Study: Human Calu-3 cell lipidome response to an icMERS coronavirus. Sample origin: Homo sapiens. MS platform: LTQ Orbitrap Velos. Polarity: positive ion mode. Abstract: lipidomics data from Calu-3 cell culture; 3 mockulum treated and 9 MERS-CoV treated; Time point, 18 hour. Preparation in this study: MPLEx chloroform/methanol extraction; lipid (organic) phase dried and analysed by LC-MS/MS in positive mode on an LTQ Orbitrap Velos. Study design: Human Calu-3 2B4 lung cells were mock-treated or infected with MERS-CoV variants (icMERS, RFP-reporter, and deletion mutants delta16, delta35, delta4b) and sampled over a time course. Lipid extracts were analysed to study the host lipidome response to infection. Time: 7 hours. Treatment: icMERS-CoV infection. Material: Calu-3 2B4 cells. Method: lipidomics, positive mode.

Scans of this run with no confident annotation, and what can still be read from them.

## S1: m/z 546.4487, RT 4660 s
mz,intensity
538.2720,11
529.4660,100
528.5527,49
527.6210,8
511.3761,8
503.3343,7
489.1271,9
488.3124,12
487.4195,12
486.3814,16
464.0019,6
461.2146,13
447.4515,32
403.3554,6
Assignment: Tentative composition C34H60NO4+. A better scan would help confirm this. Some main peaks are unassigned, so the spectrum may be mixed.

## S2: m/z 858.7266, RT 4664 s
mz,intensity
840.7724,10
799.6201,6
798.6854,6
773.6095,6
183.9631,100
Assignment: A weak lead: PC O-42:1, C50H100NO7P, [M+H]+. This ion alone may not settle the call.

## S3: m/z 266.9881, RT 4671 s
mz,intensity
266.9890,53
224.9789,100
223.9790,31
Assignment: Reads as inorganic or metal-containing ion.

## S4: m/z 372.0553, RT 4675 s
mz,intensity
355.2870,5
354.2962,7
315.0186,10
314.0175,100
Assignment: Reads as inorganic or metal-containing ion. A better scan would help confirm this.

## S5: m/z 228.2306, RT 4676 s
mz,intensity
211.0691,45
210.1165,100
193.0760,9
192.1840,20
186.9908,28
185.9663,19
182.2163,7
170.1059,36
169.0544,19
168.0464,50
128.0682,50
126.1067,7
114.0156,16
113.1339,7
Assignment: Tentative composition C14H30NO+. A better scan would help confirm this. Some main peaks are unassigned, so the spectrum may be mixed.

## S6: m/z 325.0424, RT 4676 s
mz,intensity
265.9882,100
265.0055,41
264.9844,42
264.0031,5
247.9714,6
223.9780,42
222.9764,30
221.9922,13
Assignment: Likely calcium adduct ion: CaC16H15NO2S+.

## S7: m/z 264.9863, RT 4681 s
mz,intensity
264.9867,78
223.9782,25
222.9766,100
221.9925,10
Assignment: Mass differences fit C2H2O to 222.9766. Formula candidates: C4H11O9P2+, score 0.18.

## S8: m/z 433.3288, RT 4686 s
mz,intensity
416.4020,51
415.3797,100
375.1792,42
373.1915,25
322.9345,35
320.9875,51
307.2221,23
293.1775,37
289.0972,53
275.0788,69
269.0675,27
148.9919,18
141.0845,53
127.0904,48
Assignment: Tentative composition C27H45O4+. Some main peaks are unassigned, so the spectrum may be mixed.
